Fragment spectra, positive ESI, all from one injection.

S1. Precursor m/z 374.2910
strong (>30%): 67.0546 [C5H7+] 79.0545 [C6H7+] 81.0701 [C6H9+] 93.0702 [C7H9+] 95.0856 [C7H11+] 107.0859 [C8H11+] 109.1015 [C8H13+] 119.0860 [C9H11+] 121.1016 [C9H13+] 123.0810 [C8H11O+] 125.0966 [C8H13O+] 133.1018 [C10H13+] 135.1172 [C10H15+] 137.0967 [C9H13O+] 147.1174 [C11H15+] 149.0964 [C10H13O+] 151.1120 [C10H15O+] 153.0913 [C9H13O2+] 155.1069 [C9H15O2+] 163.1120 [C11H15O+] 169.0858 [C9H13O3+] 191.1074 [C12H15O2+] 195.1387 [C12H19O2+] 211.1336 227.1278 275.2012 [C18H27O2+ (loss of C2H13NO3)] 293.2116 [C18H29O3+ (loss of C2H11NO2)] 355.2640
Interpretation: Ion formula probably C20H40NO5+. A better scan would help confirm this. Confidence 0.73. Retention 247 s.

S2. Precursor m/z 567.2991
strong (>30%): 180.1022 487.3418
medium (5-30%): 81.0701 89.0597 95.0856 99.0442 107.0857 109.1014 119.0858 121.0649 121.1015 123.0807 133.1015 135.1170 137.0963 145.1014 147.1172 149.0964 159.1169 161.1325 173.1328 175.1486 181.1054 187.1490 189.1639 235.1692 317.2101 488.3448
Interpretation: Precursor loses SO3 to 487.3418. Fragments with one fitting formula: 173.1328 C13H17+, 161.1325 C12H17+, 159.1169 C12H15+, 149.0964 C10H13O+, 147.1172 C11H15+, 145.1014 C11H13+, 137.0963 C9H13O+, 135.1170 C10H15+, 133.1015 C10H13+, 123.0807 C8H11O+, 121.1015 C9H13+, 121.0649 C8H9O+, 119.0858 C9H11+, 109.1014 C8H13+, 107.0857 C8H11+, 99.0442 C5H7O2+, 95.0856 C7H11+, 89.0597 C4H9O2+, 81.0701 C6H9+. Retention 247 s.

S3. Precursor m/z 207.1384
strong (>30%): 84.9598 107.0857 [C8H11+] 149.0963 [C10H13O+ (loss of C3H6O)] 189.1278 [C13H17O+ (loss of H2O)] 207.1383 [C13H19O2+ precursor]
medium (5-30%): 71.0495 [C4H7O+] 81.0700 [C6H9+] 93.0700 [C7H9+] 95.0492 [C6H7O+] 95.0857 [C7H11+] 99.0441 [C5H7O2+] 102.9704 105.0701 [C8H9+] 109.0650 [C7H9O+ (loss of C6H10O)] 109.1014 [C8H13+ (loss of C5H6O2)] 119.0858 [C9H11+ (loss of C4H8O2)] 121.1013 [C9H13+ (loss of C4H6O2)] 123.0806 [C8H11O+ (loss of C5H8O)] 125.0963 [C8H13O+ (loss of C5H6O)] 125.9866 131.0858 [C10H11+ (loss of C3H8O2)] 133.1015 [C10H13+ (loss of C3H6O2)] 135.0809 [C9H11O+ (loss of C4H8O)] 137.0965 [C9H13O+ (loss of C4H6O)] 143.9972 145.1015 [C11H13+ (loss of C2H6O2)] 147.0808 [C10H11O+ (loss of C3H8O)] 147.1172 [C11H15+ (loss of C2H4O2)]
Interpretation: Composition C13H19O2+; not identified further. Confidence 1.00. Retention 247 s.

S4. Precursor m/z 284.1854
strong (>30%): 86.0965 [C5H12N+] 89.0597 95.0856 [C7H11+] 119.0857 [C9H11+] 137.0966 [C9H13O+] 155.1068 [C9H15O2+]
medium (5-30%): 69.0702 [C5H9+] 71.0494 [C4H7O+] 71.0858 [C5H11+] 73.0287 [C3H5O2+] 81.0700 [C6H9+] 85.0285 [C4H5O2+] 93.0698 [C7H9+] 97.0648 [C6H9O+] 97.1012 [C7H13+] 99.0804 [C6H11O+] 107.0857 [C8H11+] 109.1014 [C8H13+] 121.1013 [C9H13+] 125.0964 [C8H13O+] 132.1022 [C6H14NO2+] 133.0862 133.1014 [C10H13+] 135.1170 [C10H15+] 163.0756 181.1228 [C11H17O2+] 239.1490 249.1852
Interpretation: Ion formula probably C15H26NO4+. Confidence 0.83. Retention 248 s.

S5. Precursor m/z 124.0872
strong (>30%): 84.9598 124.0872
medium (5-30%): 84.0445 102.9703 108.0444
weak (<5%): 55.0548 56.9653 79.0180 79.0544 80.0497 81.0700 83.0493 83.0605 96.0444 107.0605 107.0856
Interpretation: Composition C6H10N3+; not identified further. May be an in-source fragment. Retention 248 s.

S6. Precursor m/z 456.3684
strong (>30%): 129.0913 [C7H13O2+] 385.3104 [C26H41O2+ (loss of H9NO3)] 403.3210 [C26H43O3+ (loss of 2 H2O + NH3)]
medium (5-30%): 81.0702 [C6H9+] 83.0858 [C6H11+] 85.0649 [C5H9O+] 93.0700 [C7H9+] 95.0856 [C7H11+] 107.0855 [C8H11+] 109.1013 [C8H13+] 111.0807 [C7H11O+] 119.0857 [C9H11+] 133.1015 [C10H13+] 135.1172 [C10H15+] 145.1014 [C11H13+] 147.1171 [C11H15+] 149.1328 [C11H17+] 159.1167 [C12H15+] 161.1325 [C12H17+] 213.1646 [C16H21+] 227.1795 [C17H23+] 253.1951 323.2741 [C24H35+] 349.2890 367.3004 [C26H39O+ (loss of H11NO4)] 368.3029 386.3138 404.3237
Interpretation: [M+NH4]+ of C26H46O5; a weak lead is CC(O)C(O)CCC(C)C1CCC2C3C(O)CC4CC(O)CCC4(C)C3CC(O)C12C or something close to it. Confidence 0.52. Retention 249 s.
Candidates for C26H46O5 [M+NH4]+, with the chance of each: CC(O)C(O)CCC(C)C1CCC2C3C(O)CC4CC(O)CCC4(C)C3CC(O)C12C, p=0.22 | CC(CCC(O)CCO)C1CCC2C3C(O)CC4CC(O)CCC4(C)C3CC(O)C12C, p=0.13 | none of these, p=0.65

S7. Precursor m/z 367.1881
strong (>30%): 180.9899 [C6H6KO4+]
medium (5-30%): 134.9845 [C5H4KO2+] 152.9949 [C5H6KO3+] 162.9792 [C6H4KO3+] 237.0522 [C10H14KO4+]
weak (<5%): 57.0341 [C3H5O+] 57.0705 81.0702 93.0702 95.0858 99.0441 105.0701 107.0859 109.1012 [C8H13+] 119.0860 121.1015 123.0810 135.0810 181.9938 189.1642 199.0009 303.1963 311.1254 321.2066
Interpretation: Ion formula probably C18H32KO5+. Another ion of the same compound would help confirm this. Confidence 0.84. Retention 249 s.

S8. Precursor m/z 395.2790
strong (>30%): 107.0493 [C7H7O+] 289.1548
medium (5-30%): 71.0495 [C4H7O+] 81.0700 [C6H9+] 85.0650 [C5H9O+] 93.0699 [C7H9+] 95.0856 [C7H11+] 107.0857 [C8H11+] 109.0649 [C7H9O+] 109.1014 [C8H13+] 121.1013 [C9H13+] 123.0808 [C8H11O+] 125.0965 [C8H13O+] 127.0756 [C7H11O2+] 127.1120 [C8H15O+] 133.1015 [C10H13+] 135.0809 [C9H11O+] 149.0963 [C10H13O+] 155.1069 [C9H15O2+] 165.1276 [C11H17O+] 173.1328 [C13H17+] 189.1278 [C13H17O+] 209.1540 [C13H21O2+] 229.1339 272.1282 277.2164 [C18H29O2+] 290.1588 295.2272 [C18H31O3+]
Interpretation: Ion formula probably C23H39O5+. Confidence 0.78. Retention 250 s.

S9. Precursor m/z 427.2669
strong (>30%): 427.2668 [C21H40NaO7+ precursor]
medium (5-30%): 59.0496 [C3H7O+] 81.0701 [C6H9+] 93.0699 [C7H9+] 95.0492 [C6H7O+] 95.0857 [C7H11+] 99.0441 [C5H7O2+] 107.0856 [C8H11+] 121.1016 [C9H13+] 123.0807 [C8H11O+] 125.0963 [C8H13O+] 143.1069 [C8H15O2+] 145.1014 [C11H13+] 149.0600 [C9H9O2+] 155.1069 [C9H15O2+] 183.1017 [C10H15O3+] 355.2626 356.2667 393.2270
weak (<5%): 71.0494 [C4H7O+] 89.0597 [C4H9O2+] 109.1013 [C8H13+] 111.0806 [C7H11O+] 127.1118 [C8H15O+] 137.0963 [C9H13O+] 141.0912 [C8H13O2+] 147.1171 [C11H15+] 153.0912 [C9H13O2+]
Interpretation: C21H40NaO7+; most likely C21H40O7 as [M+Na]+. No structure assigned. Another ion of the same compound would help confirm this. Confidence 0.85. Retention 250 s.

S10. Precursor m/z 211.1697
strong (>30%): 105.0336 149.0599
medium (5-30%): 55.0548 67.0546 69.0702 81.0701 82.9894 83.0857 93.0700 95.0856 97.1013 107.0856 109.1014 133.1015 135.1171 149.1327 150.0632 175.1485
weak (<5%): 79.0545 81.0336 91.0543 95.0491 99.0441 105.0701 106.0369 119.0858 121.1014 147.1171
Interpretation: C13H23O2+; most likely C13H22O2 as [M+H]+. No structure assigned. Much of the strong signal is not assigned to this ion. Retention 251 s.

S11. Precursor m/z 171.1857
strong (>30%): 100.1121 [C6H14N+ (loss of C4H9N)] 142.1468
medium (5-30%): 67.0546 [C5H7+] 72.0810 [C4H10N+ (loss of C6H13N)] 89.0710 101.1156 109.1014 113.1075 [C6H13N2+ (loss of C4H10)] 128.1437 [C8H18N+ (loss of C2H5N)] 171.1858 [C10H23N2+ precursor]
weak (<5%): 55.0547 72.0446 83.0856 86.0965 88.9526 93.0700 95.0856 107.0857 111.0806 130.9668 143.1500 148.9772 150.0144 155.1067
Interpretation: C10H23N2+; most likely C10H22N2 as [M+H]+. No structure assigned. Confidence 0.85. Retention 251 s.

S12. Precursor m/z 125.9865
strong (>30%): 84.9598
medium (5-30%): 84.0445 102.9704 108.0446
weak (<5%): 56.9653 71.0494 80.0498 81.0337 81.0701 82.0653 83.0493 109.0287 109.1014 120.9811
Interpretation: Likely calcium adduct ion: CaC3H4NO2+. Confidence 0.65. Retention 252 s.

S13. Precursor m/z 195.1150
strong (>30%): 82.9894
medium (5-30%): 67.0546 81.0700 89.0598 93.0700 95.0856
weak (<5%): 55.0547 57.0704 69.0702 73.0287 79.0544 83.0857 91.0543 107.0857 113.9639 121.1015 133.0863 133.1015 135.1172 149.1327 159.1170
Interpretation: Tentative formulas, best first: C8H20O3P+ (score 0.24, explains 81%). Fragments with one fitting formula: 95.0856 C7H11+, 93.0700 C7H9+, 89.0598 C4H9O2+, 81.0700 C6H9+, 67.0546 C5H7+. Retention 252 s.

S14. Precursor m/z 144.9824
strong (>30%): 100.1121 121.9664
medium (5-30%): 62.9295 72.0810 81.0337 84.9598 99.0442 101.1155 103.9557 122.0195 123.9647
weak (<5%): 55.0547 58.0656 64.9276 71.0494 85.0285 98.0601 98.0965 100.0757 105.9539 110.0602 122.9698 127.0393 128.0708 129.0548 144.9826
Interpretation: Reads as inorganic or metal-containing ion. A better scan would help confirm this. Confidence 0.78. Retention 253 s.

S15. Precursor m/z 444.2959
strong (>30%): 163.0755 [C10H11O2+]
medium (5-30%): 59.0496 [C3H7O+] 81.0701 [C6H9+] 83.0493 [C5H7O+] 89.0598 [C4H9O2+] 93.0700 [C7H9+] 95.0492 [C6H7O+] 95.0856 [C7H11+] 99.0441 [C5H7O2+] 101.0234 [C4H5O3+] 105.0337 [C7H5O+] 107.0857 [C8H11+] 109.0650 [C7H9O+] 109.1014 [C8H13+] 111.0807 [C7H11O+] 113.0599 [C6H9O2+] 125.0965 [C8H13O+] 133.1016 [C10H13+] 145.0499 [C6H9O4+] 145.1015 [C11H13+] 149.0601 [C9H9O2+] 151.0755 [C9H11O2+] 159.1168 [C12H15+] 164.0791 247.1179 [C11H19O6+]
weak (<5%): 121.1015 [C9H13+] 135.1171 [C10H15+] 141.0556 [C7H9O3+]
Interpretation: C23H42NO7+; most likely C23H38O7 as [M+NH4]+. No structure assigned. Confidence 0.80. Retention 257 s.

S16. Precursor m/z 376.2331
strong (>30%): 149.0600 [C9H9O2+] 193.0502 [C10H9O4+]
medium (5-30%): 105.0337 [C7H5O+] 113.0599 [C6H9O2+] 121.1016 [C9H13+] 149.0235 [C8H5O3+] 150.0632 194.0534
weak (<5%): 79.0544 81.0701 [C6H9+] 93.0699 [C7H9+] 95.0856 107.0857 109.1015 125.0965 [C8H13O+] 133.1018 137.0966 141.0914 147.1169 151.1122 155.1066 165.0912 167.1071 171.1016 183.1020 [C10H15O3+] 191.1072 209.1176 227.1283 [C12H19O4+]
Interpretation: Ion formula probably C18H34NO7+. A better scan would help confirm this. Confidence 0.69. Retention 257 s.

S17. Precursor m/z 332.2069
strong (>30%): 81.0700 [C6H9+] 95.0857 [C7H11+] 113.0599 [C6H9O2+] 143.1070 [C8H15O2+] 149.0599 [C9H9O2+]
medium (5-30%): 57.0703 [C4H9+] 67.0546 [C5H7+] 69.0701 [C5H9+] 85.0648 [C5H9O+] 93.0700 [C7H9+] 97.1013 [C7H13+] 105.0337 [C7H5O+] 107.0856 [C8H11+] 109.1014 [C8H13+] 114.0632 121.1016 [C9H13+] 123.1171 [C9H15+] 125.0965 [C8H13O+] 133.1014 [C10H13+] 135.1173 [C10H15+] 139.1123 [C9H15O+] 178.1674 251.2005 269.2117 277.2162 279.1959 279.2321 297.2072
Interpretation: Ion formula probably C16H30NO6+. A better scan would help confirm this. Confidence 0.78. Retention 258 s.

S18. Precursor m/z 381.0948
strong (>30%): 381.0950 [C19H18NaO7+ precursor]
medium (5-30%): 67.0547 [C5H7+] 69.0703 [C5H9+] 71.0497 [C4H7O+] 83.0859 [C6H11+] 93.0701 [C7H9+] 95.0857 [C7H11+] 105.0703 [C8H9+] 107.0858 [C8H11+] 109.0651 [C7H9O+] 109.1016 [C8H13+] 113.0602 [C6H9O2+] 119.0859 [C9H11+] 121.1016 [C9H13+] 125.0967 [C8H13O+] 131.0860 [C10H11+] 133.1016 [C10H13+] 135.0808 [C9H11O+] 135.1174 145.1018 [C11H13+] 147.1171 [C11H15+] 149.0966 [C10H13O+] 159.1170 [C12H15+] 161.1328 163.1120 [C11H15O+] 169.1591 209.1165 363.3026
Interpretation: Ion formula probably C19H18NaO7+. A better scan would help confirm this. Confidence 0.81. Retention 259 s.

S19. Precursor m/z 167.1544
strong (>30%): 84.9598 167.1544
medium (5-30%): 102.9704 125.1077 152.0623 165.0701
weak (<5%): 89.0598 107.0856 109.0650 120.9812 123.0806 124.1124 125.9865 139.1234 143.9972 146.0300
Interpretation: Ion formula probably C10H19N2+. The call may need more than this one scan. Retention 260 s.

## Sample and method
Species: Homo sapiens
Instrument: Q Exactive
Study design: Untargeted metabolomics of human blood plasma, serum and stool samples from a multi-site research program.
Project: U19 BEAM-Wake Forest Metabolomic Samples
